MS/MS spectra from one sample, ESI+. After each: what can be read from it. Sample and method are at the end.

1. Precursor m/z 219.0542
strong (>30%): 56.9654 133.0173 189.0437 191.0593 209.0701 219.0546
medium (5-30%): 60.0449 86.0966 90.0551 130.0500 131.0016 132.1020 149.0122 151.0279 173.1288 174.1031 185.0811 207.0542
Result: Probably not a sample metabolite as such: calcium adduct ion, CaC7H15O5+. Estimated probability 0.54. Elutes at 41 s.

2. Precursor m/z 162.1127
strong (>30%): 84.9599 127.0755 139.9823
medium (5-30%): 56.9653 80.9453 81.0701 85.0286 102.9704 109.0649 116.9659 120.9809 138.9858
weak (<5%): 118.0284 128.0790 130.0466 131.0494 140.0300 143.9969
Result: Likely formula C7H12O3 ([M+NH4]+, ion C7H16NO3+). Elutes at 38 s.

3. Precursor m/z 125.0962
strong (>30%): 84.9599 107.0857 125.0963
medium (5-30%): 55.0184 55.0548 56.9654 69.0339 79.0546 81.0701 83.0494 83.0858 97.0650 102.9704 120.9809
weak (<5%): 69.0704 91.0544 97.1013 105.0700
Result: Likely formula C8H12O ([M+H]+, ion C8H13O+). Much of the strong signal is not assigned to this ion. Elutes at 49 s.

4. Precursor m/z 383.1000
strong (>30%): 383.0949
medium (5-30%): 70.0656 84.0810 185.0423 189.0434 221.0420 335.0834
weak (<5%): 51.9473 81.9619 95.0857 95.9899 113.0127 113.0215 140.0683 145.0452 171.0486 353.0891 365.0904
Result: Neutral losses: H2O to 365.0904, CH2O to 353.0891. Small ions: 95.0857 C7H11+, 84.0810 C5H10N+, 70.0656 C4H8N+. Commonly read as 84.0810 (lysine or pipecolate immonium), 70.0656 (proline immonium), though other structures fit. Elutes at 46 s.

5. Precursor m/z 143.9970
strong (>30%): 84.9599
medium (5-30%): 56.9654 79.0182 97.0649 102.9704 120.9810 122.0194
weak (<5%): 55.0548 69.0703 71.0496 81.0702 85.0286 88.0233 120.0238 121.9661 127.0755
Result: Reads as inorganic or metal-containing ion. Estimated probability 0.80. Elutes at 43 s.

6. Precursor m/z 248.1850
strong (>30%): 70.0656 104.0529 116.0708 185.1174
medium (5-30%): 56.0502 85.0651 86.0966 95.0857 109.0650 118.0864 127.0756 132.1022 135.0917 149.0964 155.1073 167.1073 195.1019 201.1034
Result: Candidate ion formulas, none certain: C12H26NO4+ 0.36. Small ions: 118.0864 C5H12NO2+, 116.0708 C5H10NO2+, 86.0966 C5H12N+, 70.0656 C4H8N+, 56.0502 C3H6N+. Commonly read as 86.0966 (leucine or isoleucine immonium), 70.0656 (proline immonium), though other structures fit. Elutes at 42 s.

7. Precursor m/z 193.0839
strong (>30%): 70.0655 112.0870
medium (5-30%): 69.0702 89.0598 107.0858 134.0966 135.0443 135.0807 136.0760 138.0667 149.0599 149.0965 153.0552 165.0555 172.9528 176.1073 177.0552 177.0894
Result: Small ions: 107.0858 C8H11+, 89.0598 C4H9O2+, 70.0655 C4H8N+, 69.0702 C5H9+. Commonly read as 89.0598 (polyethylene glycol unit), 70.0655 (proline immonium), though other structures fit. Elutes at 45 s.

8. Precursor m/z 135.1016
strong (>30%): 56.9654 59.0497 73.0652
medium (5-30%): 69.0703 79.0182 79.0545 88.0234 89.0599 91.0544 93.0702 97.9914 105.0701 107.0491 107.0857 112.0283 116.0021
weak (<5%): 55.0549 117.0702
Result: Tentatively 2-(2-Ethoxyethoxy)ethanol, CCOCCOCCO (C6H14O3, [M+H]+). Estimated probability 0.52. Elutes at 47 s.
Possible structures for C6H14O3 [M+H]+ (probability): 2-(2-Ethoxyethoxy)ethanol, CCOCCOCCO (0.52); 2-(1-ethoxyethoxy)ethanol, CCOC(C)OCCO (0.04); not listed (0.44)
Annotated peaks: 89.0599: C4H9O2+ loss of C2H6O; 73.0652: C4H9O+ loss of C2H6O2; 69.0703: C5H9+ loss of CH6O3; 59.0497: C3H7O+ loss of C3H8O2; 55.0549: C4H7+ loss of C2H8O3

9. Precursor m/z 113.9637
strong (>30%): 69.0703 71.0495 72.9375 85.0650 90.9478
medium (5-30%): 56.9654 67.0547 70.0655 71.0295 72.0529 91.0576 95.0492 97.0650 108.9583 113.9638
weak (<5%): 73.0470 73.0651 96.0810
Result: Unassigned. Elutes at 44 s.

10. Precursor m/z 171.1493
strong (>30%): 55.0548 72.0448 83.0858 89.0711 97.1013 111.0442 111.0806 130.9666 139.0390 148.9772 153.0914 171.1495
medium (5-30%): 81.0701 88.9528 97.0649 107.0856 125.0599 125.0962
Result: Likely formula C9H18N2O ([M+H]+, ion C9H19N2O+). This scan alone may not settle the call. Estimated probability 0.75. Elutes at 44 s.
Annotated peaks: 171.1495: C9H19N2O+ (precursor); 111.0806: C7H11O+ loss of C2H8N2; 107.0856: C8H11+ loss of CH8N2O; 97.1013: C7H13+ loss of C2H6N2O; 97.0649: C6H9O+ loss of C3H10N2; 89.0711: C3H9N2O+ loss of C6H10; 83.0858: C6H11+ loss of C3H8N2O; 81.0701: C6H9+ loss of C3H10N2O; 72.0448: C3H6NO+ loss of C6H13N; 55.0548: C4H7+

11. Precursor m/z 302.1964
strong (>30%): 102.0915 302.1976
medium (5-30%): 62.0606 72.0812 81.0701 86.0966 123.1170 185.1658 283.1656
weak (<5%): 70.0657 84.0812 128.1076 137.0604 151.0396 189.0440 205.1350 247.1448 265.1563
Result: Tentatively CC1(C)CC(OC(=O)CCC(=O)O)CC(C)(C)N1CCO (C15H27NO5, [M+H]+). Estimated probability 0.62. Elutes at 48 s.
Possible structures for C15H27NO5 [M+H]+ (probability): CC1(C)CC(OC(=O)CCC(=O)O)CC(C)(C)N1CCO (0.62); CC1(C)CC(O)CC(C)(C)N1CCOC(=O)CCC(=O)O (0.05); CCON1C(C)(C)CC(OC(=O)CCC(=O)O)CC1(C)C (0.04); CC(O)N1C(C)(C)CC(OC(=O)CCC(=O)O)CC1(C)C (0.03); not listed (0.26)
Annotated peaks: 302.1976: C15H28NO5+ (precursor); 123.1170: C9H15+; 102.0915: C5H12NO+; 86.0966: C5H12N+; 81.0701: C6H9+; 72.0812: C4H10N+; 62.0606: C2H8NO+

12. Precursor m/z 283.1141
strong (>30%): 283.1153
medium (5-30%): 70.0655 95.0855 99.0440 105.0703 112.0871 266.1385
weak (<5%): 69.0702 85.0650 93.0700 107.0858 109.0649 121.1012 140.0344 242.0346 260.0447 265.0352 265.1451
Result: Small ions: 107.0858 C8H11+, 105.0703 C8H9+, 95.0855 C7H11+, 93.0700 C7H9+, 70.0655 C4H8N+, 69.0702 C5H9+. Commonly read as 70.0655 (proline immonium), though other structures fit. Elutes at 42 s.

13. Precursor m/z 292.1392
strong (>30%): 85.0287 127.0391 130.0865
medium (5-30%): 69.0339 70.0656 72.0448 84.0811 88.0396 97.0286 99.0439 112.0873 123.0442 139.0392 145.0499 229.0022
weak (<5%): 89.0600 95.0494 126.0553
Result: Likely formula C12H21NO7 ([M+H]+, ion C12H22NO7+). This scan alone may not settle the call. Estimated probability 0.79. Elutes at 49 s.
Annotated peaks: 145.0499: C6H9O4+; 139.0392: C7H7O3+; 130.0865: C6H12NO2+; 127.0391: C6H7O3+; 126.0553: C6H8NO2+; 123.0442: C7H7O2+; 99.0439: C5H7O2+; 97.0286: C5H5O2+; 95.0494: C6H7O+; 89.0600: C4H9O2+; 88.0396: C3H6NO2+; 85.0287: C4H5O2+; 84.0811: C5H10N+; 72.0448: C3H6NO+; 70.0656: C4H8N+; 69.0339: C4H5O+

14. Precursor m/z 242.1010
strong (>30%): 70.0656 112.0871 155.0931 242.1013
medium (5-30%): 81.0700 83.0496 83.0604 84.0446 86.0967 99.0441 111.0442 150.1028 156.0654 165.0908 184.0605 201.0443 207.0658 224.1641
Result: Best ion formula, uncertain: C9H17NNaO5+. This scan alone may not settle the call. Elutes at 40 s.

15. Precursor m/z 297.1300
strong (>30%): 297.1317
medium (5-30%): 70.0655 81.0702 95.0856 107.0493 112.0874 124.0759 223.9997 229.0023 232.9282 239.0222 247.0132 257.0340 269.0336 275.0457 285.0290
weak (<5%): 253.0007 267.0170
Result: Small ions: 95.0856 C7H11+, 81.0702 C6H9+, 70.0655 C4H8N+. Commonly read as 70.0655 (proline immonium), though other structures fit. Elutes at 51 s.

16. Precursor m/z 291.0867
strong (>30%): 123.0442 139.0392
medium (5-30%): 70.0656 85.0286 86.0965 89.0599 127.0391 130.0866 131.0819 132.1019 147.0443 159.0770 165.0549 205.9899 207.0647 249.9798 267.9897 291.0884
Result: Small ions: 89.0599 C4H9O2+, 86.0965 C5H12N+, 85.0286 C4H5O2+, 70.0656 C4H8N+. Elutes at 45 s.

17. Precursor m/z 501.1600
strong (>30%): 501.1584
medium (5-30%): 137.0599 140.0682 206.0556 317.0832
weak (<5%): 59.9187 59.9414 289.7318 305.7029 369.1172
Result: Composition C20H30NaO13+; not identified further. Estimated probability 0.99. Elutes at 42 s.
Annotated peaks: 501.1584: C20H30NaO13+ (precursor); 317.0832: C11H18NaO9+; 206.0556: C9H11NaO4+•; 137.0599: C8H9O2+

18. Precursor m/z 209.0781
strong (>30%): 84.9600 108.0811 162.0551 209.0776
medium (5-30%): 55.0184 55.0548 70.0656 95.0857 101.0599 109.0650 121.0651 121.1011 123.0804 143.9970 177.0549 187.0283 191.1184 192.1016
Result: Small ions: 95.0857 C7H11+, 55.0548 C4H7+, 55.0184 C3H3O+. Elutes at 38 s.

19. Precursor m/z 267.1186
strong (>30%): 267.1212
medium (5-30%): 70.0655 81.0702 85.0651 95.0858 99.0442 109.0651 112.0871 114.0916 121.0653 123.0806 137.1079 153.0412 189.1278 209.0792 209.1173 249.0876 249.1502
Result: Small ions: 137.1079 C8H13N2+, 121.0653 C8H9O+, 95.0858 C7H11+, 70.0655 C4H8N+. Commonly read as 70.0655 (proline immonium), though other structures fit. Elutes at 43 s.

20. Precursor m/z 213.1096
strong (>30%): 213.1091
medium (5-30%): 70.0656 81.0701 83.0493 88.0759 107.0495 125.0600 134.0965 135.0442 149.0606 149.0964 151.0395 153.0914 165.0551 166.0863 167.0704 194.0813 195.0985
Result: Neutral losses: H2O to 195.0985. Small ions: 134.0965 C9H12N+, 88.0759 C4H10NO+, 70.0656 C4H8N+. Commonly read as 70.0656 (proline immonium), though other structures fit. Elutes at 39 s.

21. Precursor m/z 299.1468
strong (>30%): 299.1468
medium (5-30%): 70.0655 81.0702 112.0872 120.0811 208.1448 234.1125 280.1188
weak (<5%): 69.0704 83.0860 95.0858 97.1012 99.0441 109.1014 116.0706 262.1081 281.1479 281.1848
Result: Small ions: 120.0811 C8H10N+, 116.0706 C5H10NO2+, 109.1014 C8H13+, 97.1012 C7H13+, 95.0858 C7H11+, 83.0860 C6H11+, 81.0702 C6H9+, 70.0655 C4H8N+, 69.0704 C5H9+. Commonly read as 120.0811 (phenylalanine immonium), 70.0655 (proline immonium), though other structures fit. Elutes at 47 s.

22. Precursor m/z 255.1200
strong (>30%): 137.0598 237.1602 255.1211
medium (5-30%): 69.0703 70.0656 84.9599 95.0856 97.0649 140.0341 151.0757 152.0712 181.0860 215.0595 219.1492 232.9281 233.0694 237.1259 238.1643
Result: Small ions: 95.0856 C7H11+, 69.0703 C5H9+. Elutes at 39 s.

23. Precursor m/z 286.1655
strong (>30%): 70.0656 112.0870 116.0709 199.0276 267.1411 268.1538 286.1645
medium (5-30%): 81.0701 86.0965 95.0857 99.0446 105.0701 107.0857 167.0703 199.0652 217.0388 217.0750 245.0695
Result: Best ion formula, uncertain: C14H24NO5+. Estimated probability 0.59. Elutes at 46 s.
Annotated peaks: 286.1645: C14H24NO5+ (precursor); 268.1538: C14H22NO4+ loss of H2O; 167.0703: C9H11O3+; 116.0709: C5H10NO2+; 107.0857: C8H11+; 105.0701: C8H9+; 99.0446: C5H7O2+; 95.0857: C7H11+; 86.0965: C5H12N+; 81.0701: C6H9+; 70.0656: C4H8N+

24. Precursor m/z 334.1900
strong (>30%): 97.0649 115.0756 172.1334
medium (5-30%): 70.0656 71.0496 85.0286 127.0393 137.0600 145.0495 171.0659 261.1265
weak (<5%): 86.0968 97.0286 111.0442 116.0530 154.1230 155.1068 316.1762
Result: Small ions: 85.0286 C4H5O2+, 71.0496 C4H7O+, 70.0656 C4H8N+. Elutes at 43 s.

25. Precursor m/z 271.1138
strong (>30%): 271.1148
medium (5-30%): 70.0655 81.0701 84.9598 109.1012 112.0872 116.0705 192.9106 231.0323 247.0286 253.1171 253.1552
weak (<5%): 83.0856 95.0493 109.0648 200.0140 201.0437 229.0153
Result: Small ions: 109.1012 C8H13+, 83.0856 C6H11+, 81.0701 C6H9+, 70.0655 C4H8N+. Commonly read as 70.0655 (proline immonium), though other structures fit. Elutes at 43 s.

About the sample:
Species: Homo sapiens
Acquired on: Q Exactive
Material: feces
Extract: ethanol-water (9:1)
Method: C18 positive ESI, Q Exactive
Clinical group: healthy
Dataset: Amerindians UrbanizationGradient
